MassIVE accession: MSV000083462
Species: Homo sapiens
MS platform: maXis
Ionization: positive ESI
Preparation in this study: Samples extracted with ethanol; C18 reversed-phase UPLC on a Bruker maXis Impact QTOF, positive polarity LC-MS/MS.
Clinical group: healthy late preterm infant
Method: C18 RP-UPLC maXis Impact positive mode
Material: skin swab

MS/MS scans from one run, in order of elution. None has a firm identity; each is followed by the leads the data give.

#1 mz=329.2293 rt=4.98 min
93.0694 12.9 = C7H9+, 97.1004 12.3 = C7H13+, 105.0330 20.2 = C7H5O+, 107.0853 13.3 = C8H11+, 109.1017 13.1 = C8H13+, 125.0961 11.6 = C8H13O+, 139.1109 19.2 = C9H15O+, 149.0585 100.0 = C9H9O2+, 155.1051 16.3 = C9H15O2+, 157.1214 18.9 = C9H17O2+, 175.1114 12.3 = C12H15O+, 193.1212 24.1, 211.1333 33.6 = C12H19O3+, 293.2095 40.0 = C18H29O3+ (2 H2O lost).
Result: Tentatively the lipid FA 18:2;O3 (C18H32O5, [M+H]+).

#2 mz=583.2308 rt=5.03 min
143.0844 20.8, 201.1265 20.0, 267.1545 12.6 = C13H24NaO4+, 343.1515 15.4 = C18H24NaO5+, 387.2012 11.0, 403.1718 19.5 = C20H28NaO7+, 404.1738 9.1, 463.1923 43.7, 464.1950 13.2, 523.2115 69.3 = C24H36NaO11+ (C2H4O2 lost), 524.2151 22.0, 580.3478 12.4, 581.3595 17.0, 583.2309 100.0 = C26H40NaO13+ precursor.
Result: Best ion formula, uncertain: C26H40NaO13+.

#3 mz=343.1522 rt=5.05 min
95.0871 10.7 = C7H11+, 105.0329 100.0 = C7H5O+, 106.0357 4.7, 119.0854 4.7 = C9H11+, 121.1007 5.9 = C9H13+, 125.0960 6.6 = C8H13O+, 137.0947 5.6 = C9H13O+, 149.0595 6.7 = C9H9O2+, 163.0739 81.9 = C10H11O2+, 165.0921 6.8 = C10H13O2+, 165.1283 6.2 = C11H17O+, 215.0208 7.2, 247.0848 6.3, 293.2095 6.9.
Result: Ion C20H23O5+, likely [M+H]+ of C20H22O5; structure open.
Structure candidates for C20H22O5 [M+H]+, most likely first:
- Di(propylene glycol) dibenzoate, CC(COCC(C)OC(=O)c1ccccc1)OC(=O)c1ccccc1, p=30%
- 2-(2-benzoyloxypropoxy)propyl benzoate, CC(COC(=O)c1ccccc1)OCC(C)OC(=O)c1ccccc1, p=16%
- 3-(3-benzoyloxypropoxy)propyl benzoate, O=C(OCCCOCCCOC(=O)c1ccccc1)c1ccccc1, p=12%
- 2-(1-benzoyloxypropan-2-yloxy)propyl benzoate, CC(COC(=O)c1ccccc1)OC(C)COC(=O)c1ccccc1, p=8%
- other, p=34%

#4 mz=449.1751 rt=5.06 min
97.1010 3.7 = C7H13+, 125.0958 4.9, 139.1137 5.9 = C9H15O+, 153.0908 3.6, 189.1107 4.7 = C9H17O4+, 215.0276 4.1, 227.1253 5.9 = C10H20NaO4+, 241.1428 3.5, 247.0854 3.3, 259.1528 7.3, 333.0894 19.3, 447.2317 13.7, 447.2670 15.3, 449.1747 100.0 = C21H30NaO9+ precursor.
Result: Best ion formula, uncertain: C21H30NaO9+. This scan alone may not settle the call.

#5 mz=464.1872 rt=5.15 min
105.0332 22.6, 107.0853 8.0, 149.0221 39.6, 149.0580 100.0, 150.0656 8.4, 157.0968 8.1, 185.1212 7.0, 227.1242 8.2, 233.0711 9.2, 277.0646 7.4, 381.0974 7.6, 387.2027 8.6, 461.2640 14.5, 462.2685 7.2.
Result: Best ion formula, uncertain: C23H30NO9+. This scan alone may not settle the call.

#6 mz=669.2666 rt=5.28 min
169.0998 10.7, 227.1422 21.3, 337.1017 28.2, 338.1080 8.6, 353.0953 23.2, 353.1920 9.6, 354.1008 7.9, 429.1845 8.7 = C22H30NaO7+, 489.2055 13.6 = C24H34NaO9+, 549.2266 29.7 = C26H38NaO11+, 550.2281 11.0, 609.2461 52.7 = C28H42NaO13+ (C2H4O2 lost), 610.2466 15.1, 669.2667 100.0 = C30H46NaO15+ precursor.
Result: Best ion formula, uncertain: C30H46NaO15+. This scan alone may not settle the call.

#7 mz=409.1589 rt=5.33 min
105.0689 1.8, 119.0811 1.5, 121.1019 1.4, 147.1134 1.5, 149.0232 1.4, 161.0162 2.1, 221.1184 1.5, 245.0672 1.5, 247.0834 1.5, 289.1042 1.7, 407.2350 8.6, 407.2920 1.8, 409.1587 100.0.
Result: Best ion formula, uncertain: C22H26NaO6+. This scan alone may not settle the call.

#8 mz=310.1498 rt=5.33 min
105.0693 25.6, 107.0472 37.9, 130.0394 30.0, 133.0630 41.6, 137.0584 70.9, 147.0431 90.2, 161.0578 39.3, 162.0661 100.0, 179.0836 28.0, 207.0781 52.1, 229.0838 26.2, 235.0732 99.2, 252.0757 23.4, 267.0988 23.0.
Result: Likely calcium adduct ion: CaC12H30O4S+.

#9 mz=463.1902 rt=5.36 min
109.1002 2.4, 153.1237 1.9 = C8H18NaO+, 227.1284 2.2, 233.0765 4.7 = C11H14NaO4+, 243.0830 7.5, 245.1070 2.2, 261.1080 2.7 = C13H18NaO4+, 273.1657 2.0, 341.1597 2.2, 347.1079 22.8 = C16H20NaO7+, 348.1104 4.2, 461.2272 6.0, 461.2506 5.9, 463.1899 100.0 = C22H32NaO9+ precursor.
Result: Best ion formula, uncertain: C22H32NaO9+. This scan alone may not settle the call.

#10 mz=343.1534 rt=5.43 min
95.0845 5.7 = C7H11+, 105.0327 100.0 = C7H5O+, 105.0710 4.2 = C8H9+, 106.0371 4.7, 107.0859 4.4 = C8H11+, 119.0867 6.7 = C9H11+, 133.0960 4.4, 163.0738 93.3 = C10H11O2+, 163.1121 4.2 = C11H15O+, 164.0769 13.0, 215.0211 5.0, 261.1839 9.7, 289.1749 6.2, 341.2411 4.2.
Result: [M+H]+ of C20H22O5; best candidate, uncertain: Di(propylene glycol) dibenzoate, CC(COCC(C)OC(=O)c1ccccc1)OC(=O)c1ccccc1. Class: Benzene and substituted derivatives.
Structure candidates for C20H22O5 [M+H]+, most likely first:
- Di(propylene glycol) dibenzoate, CC(COCC(C)OC(=O)c1ccccc1)OC(=O)c1ccccc1, p=59%
- 2-(2-benzoyloxypropoxy)propyl benzoate, CC(COC(=O)c1ccccc1)OCC(C)OC(=O)c1ccccc1, p=11%
- 3-(3-benzoyloxypropoxy)propyl benzoate, O=C(OCCCOCCCOC(=O)c1ccccc1)c1ccccc1, p=10%
- 2-(1-benzoyloxypropan-2-yloxy)propyl benzoate, CC(COC(=O)c1ccccc1)OC(C)COC(=O)c1ccccc1, p=9%
- other, p=11%

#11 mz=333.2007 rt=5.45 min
95.0843 6.5, 105.0329 21.2, 106.0348 2.9, 107.0850 3.8, 109.0972 5.6, 121.1011 5.8 = C9H13+, 123.0788 3.8, 135.1150 6.5, 149.0581 100.0, 149.1343 2.9, 150.0630 12.2, 317.2023 3.2, 331.1863 6.6, 333.2003 12.1 = C18H30NaO4+ precursor.
Result: Best ion formula, uncertain: C18H30NaO4+. This ion alone may not settle the call.

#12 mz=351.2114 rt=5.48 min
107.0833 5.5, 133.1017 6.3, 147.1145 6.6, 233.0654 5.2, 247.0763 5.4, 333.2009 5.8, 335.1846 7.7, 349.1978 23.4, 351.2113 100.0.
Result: Best ion formula, uncertain: C18H32NaO5+. This scan alone may not settle the call.

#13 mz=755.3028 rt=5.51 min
195.1131 3.7, 253.1560 9.5 = C16H22NaO+, 313.1776 7.0, 314.1815 4.1, 385.1862 5.3, 409.2516 5.0, 455.2009 3.8 = C24H32NaO7+, 515.2211 6.5 = C26H36NaO9+, 575.2378 11.3, 635.2622 17.3, 636.2677 6.0, 695.2814 38.6, 696.2874 17.0, 755.3021 100.0 = C34H52NaO17+ precursor.
Result: Best ion formula, uncertain: C34H52NaO17+.

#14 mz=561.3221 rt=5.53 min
125.0956 54.6 = C8H13O+, 157.0851 54.7 = C8H13O3+, 171.0996 52.6, 175.0935 44.8, 189.1103 100.0 = C9H17O4+, 213.1095 52.4, 227.1266 93.2 = C12H19O4+, 245.1355 50.7 = C19H17+, 355.2088 69.7 = C19H31O6+, 373.2200 64.4 = C19H33O7+, 383.2909 60.9 = C26H39O2+, 387.2343 56.8 = C20H35O7+, 525.2997 48.8, 559.3185 62.2.
Result: Best ion formula, uncertain: C28H49O11+.

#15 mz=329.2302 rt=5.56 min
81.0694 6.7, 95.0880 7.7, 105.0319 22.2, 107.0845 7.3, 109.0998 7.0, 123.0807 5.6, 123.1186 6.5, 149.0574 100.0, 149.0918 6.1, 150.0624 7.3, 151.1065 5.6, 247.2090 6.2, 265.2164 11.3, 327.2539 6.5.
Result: Best ion formula, uncertain: C18H33O5+. This ion alone may not settle the call. Much of the strong signal is not assigned to this ion.

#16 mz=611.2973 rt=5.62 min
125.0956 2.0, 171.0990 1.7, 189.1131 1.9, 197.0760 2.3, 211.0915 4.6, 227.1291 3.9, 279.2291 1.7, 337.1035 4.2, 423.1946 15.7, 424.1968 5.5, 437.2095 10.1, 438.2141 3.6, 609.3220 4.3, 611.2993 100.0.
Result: Composition C29H48NaO12+; not identified further.

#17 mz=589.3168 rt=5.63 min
125.0951 37.5 = C8H13O+, 153.0902 16.9 = C9H13O2+, 157.0840 17.1, 171.1000 25.6 = C9H15O3+, 189.1112 43.1 = C9H17O4+, 213.1103 53.7 = C11H17O4+, 227.1262 100.0 = C12H19O4+, 228.1296 15.2, 383.1999 42.7, 397.2172 27.1, 401.2127 53.8, 415.2298 25.5 = C21H35O8+, 553.2989 15.9 = C29H45O10+ (2 H2O lost), 571.3044 22.4.
Result: Best ion formula, uncertain: C29H49O12+.

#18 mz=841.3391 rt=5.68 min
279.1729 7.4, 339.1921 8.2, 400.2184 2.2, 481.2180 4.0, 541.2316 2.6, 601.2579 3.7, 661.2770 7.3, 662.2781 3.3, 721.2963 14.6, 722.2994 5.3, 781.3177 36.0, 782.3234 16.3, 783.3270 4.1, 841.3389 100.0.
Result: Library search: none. Formula: undetermined. Losses from the precursor: C2H4O2 to 781.3177, C6H12O6 to 661.2770.

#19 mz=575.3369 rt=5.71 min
97.1000 20.1 = C7H13+, 125.0951 52.1 = C8H13O+, 171.0996 36.0, 189.1105 77.1 = C9H17O4+, 227.1257 100.0 = C12H19O4+, 245.1358 34.0 = C19H17+, 261.1072 60.1, 337.1022 97.9, 365.1323 26.4, 369.2245 42.9 = C20H33O6+, 387.2331 59.1, 415.2294 30.1 = C21H35O8+, 539.3157 20.8, 557.3256 26.2.
Result: Best ion formula, uncertain: C29H51O11+.

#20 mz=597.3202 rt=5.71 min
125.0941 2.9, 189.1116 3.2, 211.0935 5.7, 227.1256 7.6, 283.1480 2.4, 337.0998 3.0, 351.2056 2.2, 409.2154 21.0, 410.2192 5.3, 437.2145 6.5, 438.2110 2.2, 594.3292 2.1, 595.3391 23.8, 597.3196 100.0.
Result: Best ion formula, uncertain: C29H50NaO11+. This ion alone may not settle the call.

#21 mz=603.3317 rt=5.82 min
97.1003 11.7 = C7H13+, 125.0955 36.6 = C8H13O+, 153.0893 13.2, 171.1001 27.4 = C9H15O3+, 189.1102 40.4, 227.1260 100.0 = C12H19O4+, 228.1299 12.2, 365.1331 16.8, 397.2182 63.5 = C21H33O7+, 398.2218 15.3, 415.2285 61.6 = C21H35O8+, 416.2332 17.3, 567.3117 14.7 = C30H47O10+ (2 H2O lost), 585.3228 16.2 = C30H49O11+ (H2O lost).
Result: Best ion formula, uncertain: C30H51O12+. This ion alone may not settle the call.

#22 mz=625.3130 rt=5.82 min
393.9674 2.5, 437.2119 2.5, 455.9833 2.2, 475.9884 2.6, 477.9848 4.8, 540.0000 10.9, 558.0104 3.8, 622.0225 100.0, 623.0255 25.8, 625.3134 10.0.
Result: Best ion formula, uncertain: C30H50NaO12+. This scan alone may not settle the call. Much of the strong signal is not assigned to this ion.

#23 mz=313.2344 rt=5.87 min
81.0693 10.9 = C6H9+, 105.0330 37.7 = C7H5O+, 107.0844 8.2 = C8H11+, 109.1001 7.6 = C8H13+, 119.0837 7.9, 127.1107 8.7 = C8H15O+, 133.0998 8.3 = C10H13+, 147.1161 17.9 = C11H15+, 149.0587 100.0 = C9H9O2+, 150.0628 7.6, 165.1278 10.6 = C11H17O+, 179.1411 17.5, 277.2136 14.9 = C18H29O2+ (2 H2O lost), 295.2243 25.8 = C18H31O3+ (H2O lost).
Result: Best ion formula, uncertain: C18H33O4+. This scan alone may not settle the call.

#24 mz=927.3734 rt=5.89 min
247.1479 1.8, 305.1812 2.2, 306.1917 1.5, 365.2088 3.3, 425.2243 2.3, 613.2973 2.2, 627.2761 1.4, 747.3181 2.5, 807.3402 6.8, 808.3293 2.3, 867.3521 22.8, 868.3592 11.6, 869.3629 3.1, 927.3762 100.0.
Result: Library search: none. Formula: undetermined. Losses from the precursor: C2H4O2 to 867.3521, C6H12O6 to 747.3181.

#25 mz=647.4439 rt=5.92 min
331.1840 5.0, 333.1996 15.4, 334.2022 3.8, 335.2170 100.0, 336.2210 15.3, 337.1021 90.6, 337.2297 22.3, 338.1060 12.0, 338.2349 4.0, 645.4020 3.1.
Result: Composition C36H64NaO8+; not identified further.

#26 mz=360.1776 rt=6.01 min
105.0324 27.9 = C7H5O+, 149.0582 100.0 = C9H9O2+, 150.0621 12.8.
Result: Best ion formula, uncertain: C20H26NO5+. This scan alone may not settle the call.

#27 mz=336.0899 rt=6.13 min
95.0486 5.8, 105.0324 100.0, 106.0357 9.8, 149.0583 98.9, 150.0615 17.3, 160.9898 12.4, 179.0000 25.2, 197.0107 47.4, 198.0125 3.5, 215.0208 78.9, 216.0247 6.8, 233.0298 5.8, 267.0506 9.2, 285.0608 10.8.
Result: Likely calcium adduct ion: CaC11H22NO8+.

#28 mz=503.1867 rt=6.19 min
105.0320 13.5 = C7H5O+, 149.0582 100.0 = C9H9O2+, 150.0614 8.9, 193.0853 4.1 = C11H13O3+, 282.0807 3.8, 371.1897 2.6, 373.2264 6.3, 389.0889 2.2, 501.2851 5.1, 501.3323 19.5.
Result: Ion C26H31O10+, likely [M+H]+ of C26H30O10; structure open. This scan alone may not settle the call.
Structure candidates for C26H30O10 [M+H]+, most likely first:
- O=C(CCC(=O)OCCOCCOC(=O)c1ccccc1)OCCOCCOC(=O)c1ccccc1 (in silico), p=18%
- other, p=82%

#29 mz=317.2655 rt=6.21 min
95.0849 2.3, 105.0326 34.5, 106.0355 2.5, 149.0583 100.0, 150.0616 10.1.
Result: Composition C18H37O4+; not identified further. This scan alone may not settle the call.
